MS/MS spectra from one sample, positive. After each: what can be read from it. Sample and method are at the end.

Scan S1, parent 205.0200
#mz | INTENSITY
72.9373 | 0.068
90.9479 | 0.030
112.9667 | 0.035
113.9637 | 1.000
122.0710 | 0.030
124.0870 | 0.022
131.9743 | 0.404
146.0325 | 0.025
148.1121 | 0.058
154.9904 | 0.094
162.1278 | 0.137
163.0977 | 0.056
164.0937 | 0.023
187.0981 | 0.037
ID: Likely inorganic or metal-containing ion. Confidence 0.80. RT = 11.8 min

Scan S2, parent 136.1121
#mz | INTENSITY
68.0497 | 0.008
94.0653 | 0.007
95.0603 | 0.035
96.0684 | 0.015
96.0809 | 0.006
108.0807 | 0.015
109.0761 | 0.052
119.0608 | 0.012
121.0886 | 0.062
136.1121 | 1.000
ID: Composition C9H14N+; not identified further. RT = 11.8 min

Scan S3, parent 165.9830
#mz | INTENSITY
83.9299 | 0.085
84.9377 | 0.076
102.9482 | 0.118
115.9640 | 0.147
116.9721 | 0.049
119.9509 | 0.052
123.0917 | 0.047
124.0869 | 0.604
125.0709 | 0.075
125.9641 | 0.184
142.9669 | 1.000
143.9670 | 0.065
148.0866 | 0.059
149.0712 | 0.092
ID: Likely inorganic or metal-containing ion. A better scan would help confirm this. Confidence 0.78. RT = 11.8 min

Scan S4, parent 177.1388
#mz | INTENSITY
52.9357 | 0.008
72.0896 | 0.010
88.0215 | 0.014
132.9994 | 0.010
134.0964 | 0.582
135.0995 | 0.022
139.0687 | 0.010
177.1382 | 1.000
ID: C11H17N2+; most likely C11H16N2 as [M+H]+. No structure assigned. Confidence 0.87. RT = 11.7 min.
Candidates for C11H16N2 [M+H]+, with the chance of each: 0.20 1-(3-Methylphenyl)piperazine, Cc1cccc(N2CCNCC2)c1; 0.05 1-(4-methylphenyl)piperazine, Cc1ccc(N2CCNCC2)cc1; 0.03 Ortho-Methylphenylpiperazine, Cc1ccccc1N1CCNCC1; 0.03 1-methyl-3-phenylpiperazine, CN1CCNC(c2ccccc2)C1; 0.69 none of these
Peak formulas, by exact mass: 134.0964 C9H12N+ (loss of C2H5N); 177.1382 precursor

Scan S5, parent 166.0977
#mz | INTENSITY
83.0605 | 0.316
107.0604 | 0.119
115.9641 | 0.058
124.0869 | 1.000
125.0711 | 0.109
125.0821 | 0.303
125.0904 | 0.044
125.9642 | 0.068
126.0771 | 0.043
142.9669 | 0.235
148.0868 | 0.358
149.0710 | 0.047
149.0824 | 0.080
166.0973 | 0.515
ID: C8H12N3O+; most likely C8H11N3O as [M+H]+. No structure assigned. Confidence 0.86. RT = 11.8 min.
Candidates for C8H11N3O [M+H]+, with the chance of each: 0.09 N-(2,5-dimethylpyrimidin-4-yl)acetamide, CC(=O)Nc1nc(C)ncc1C (in silico); 0.04 CC(=O)Nc1cnc(C)nc1C (in silico); 0.04 CC(=O)Nc1nc(C)cnc1C (in silico); 0.83 none of these
Peak formulas, by exact mass: 83.0605 C4H7N2+ (loss of C4H5NO); 107.0604 C6H7N2+ (loss of C2H5NO); 124.0869 C6H10N3+ (loss of C2H2O); 125.0711 C6H9N2O+ (loss of C2H3N); 148.0868 C8H10N3+ (loss of H2O); 149.0710 C8H9N2O+ (loss of NH3); 166.0973 precursor

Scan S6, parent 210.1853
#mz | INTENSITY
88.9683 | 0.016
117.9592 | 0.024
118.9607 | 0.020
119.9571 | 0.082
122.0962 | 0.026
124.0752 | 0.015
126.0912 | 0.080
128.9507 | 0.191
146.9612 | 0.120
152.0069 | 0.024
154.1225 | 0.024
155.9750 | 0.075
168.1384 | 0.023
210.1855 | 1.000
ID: Ion formula probably C13H24NO+. RT = 11.8 min

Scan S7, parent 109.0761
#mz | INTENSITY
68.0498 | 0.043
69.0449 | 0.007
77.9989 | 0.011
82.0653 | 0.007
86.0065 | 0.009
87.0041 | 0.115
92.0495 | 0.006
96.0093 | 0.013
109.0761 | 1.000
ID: Composition C6H9N2+; not identified further. RT = 11.8 min

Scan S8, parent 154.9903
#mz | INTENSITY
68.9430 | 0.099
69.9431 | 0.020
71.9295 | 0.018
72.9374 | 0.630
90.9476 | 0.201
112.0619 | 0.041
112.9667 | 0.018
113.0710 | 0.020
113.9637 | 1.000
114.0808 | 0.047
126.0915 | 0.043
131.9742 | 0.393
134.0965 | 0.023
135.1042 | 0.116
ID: Likely inorganic or metal-containing ion. Confidence 0.80. RT = 11.8 min

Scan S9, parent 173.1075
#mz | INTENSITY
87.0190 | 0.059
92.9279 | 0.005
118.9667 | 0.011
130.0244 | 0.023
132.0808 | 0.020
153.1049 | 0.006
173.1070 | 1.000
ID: Ion formula probably C11H13N2+. A better scan would help confirm this. RT = 11.7 min

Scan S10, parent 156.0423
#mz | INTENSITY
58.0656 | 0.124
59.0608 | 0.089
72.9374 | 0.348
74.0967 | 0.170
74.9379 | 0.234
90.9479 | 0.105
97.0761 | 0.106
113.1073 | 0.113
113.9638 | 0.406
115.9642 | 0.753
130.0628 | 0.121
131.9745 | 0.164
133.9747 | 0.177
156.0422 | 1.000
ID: Likely inorganic or metal-containing ion. Confidence 0.80. RT = 11.8 min

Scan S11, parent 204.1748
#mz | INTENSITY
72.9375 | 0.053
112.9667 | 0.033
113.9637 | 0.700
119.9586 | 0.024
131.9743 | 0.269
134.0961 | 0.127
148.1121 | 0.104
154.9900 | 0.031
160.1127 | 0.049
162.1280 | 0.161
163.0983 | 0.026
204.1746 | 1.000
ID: Ion formula probably C14H22N+. A better scan would help confirm this. RT = 11.7 min

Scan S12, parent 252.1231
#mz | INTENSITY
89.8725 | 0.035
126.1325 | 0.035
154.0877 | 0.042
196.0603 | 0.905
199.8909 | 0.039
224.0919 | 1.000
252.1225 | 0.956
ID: Ion formula probably C13H18NO4+. Confidence 0.69. RT = 11.7 min.
Candidates for C13H17NO4 [M+H]+, with the chance of each: 0.43 CCOC(=O)c1cc(C(=O)OCC)c(C)nc1C; 0.04 diethyl 2-ethylpyridine-3,5-dicarboxylate, CCOC(=O)c1cnc(CC)c(C(=O)OCC)c1; 0.53 none of these
Peak formulas, by exact mass: 196.0603 C9H10NO4+ (loss of C4H8); 224.0919 C11H14NO4+ (loss of C2H4); 252.1225 precursor

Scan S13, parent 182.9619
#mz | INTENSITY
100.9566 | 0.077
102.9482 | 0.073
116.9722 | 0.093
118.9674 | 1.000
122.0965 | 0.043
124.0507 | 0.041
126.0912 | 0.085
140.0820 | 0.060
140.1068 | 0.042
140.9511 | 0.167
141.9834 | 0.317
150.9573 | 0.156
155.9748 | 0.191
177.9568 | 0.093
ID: Likely inorganic or metal-containing ion. Confidence 0.80. RT = 11.8 min

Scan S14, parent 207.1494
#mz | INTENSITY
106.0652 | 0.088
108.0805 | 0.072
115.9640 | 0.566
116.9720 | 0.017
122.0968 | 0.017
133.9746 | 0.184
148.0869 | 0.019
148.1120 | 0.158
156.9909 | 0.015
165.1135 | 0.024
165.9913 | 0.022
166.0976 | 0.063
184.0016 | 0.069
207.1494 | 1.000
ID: Ion formula probably C12H19N2O+. A better scan would help confirm this. RT = 11.7 min

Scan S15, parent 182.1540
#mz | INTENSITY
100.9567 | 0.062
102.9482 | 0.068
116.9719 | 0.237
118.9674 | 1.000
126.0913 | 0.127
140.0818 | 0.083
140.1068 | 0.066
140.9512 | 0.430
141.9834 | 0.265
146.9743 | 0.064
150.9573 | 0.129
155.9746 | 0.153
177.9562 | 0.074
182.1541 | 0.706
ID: Likely inorganic or metal-containing ion. A better scan would help confirm this. Confidence 0.78. RT = 11.8 min

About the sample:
Mass spectrometer: Q Exactive
Study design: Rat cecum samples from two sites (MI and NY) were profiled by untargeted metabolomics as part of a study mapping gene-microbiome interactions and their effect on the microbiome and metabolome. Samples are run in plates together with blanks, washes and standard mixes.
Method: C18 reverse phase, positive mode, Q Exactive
Run type: blank
Study: CMI - SEED - Cecum Metabolomics
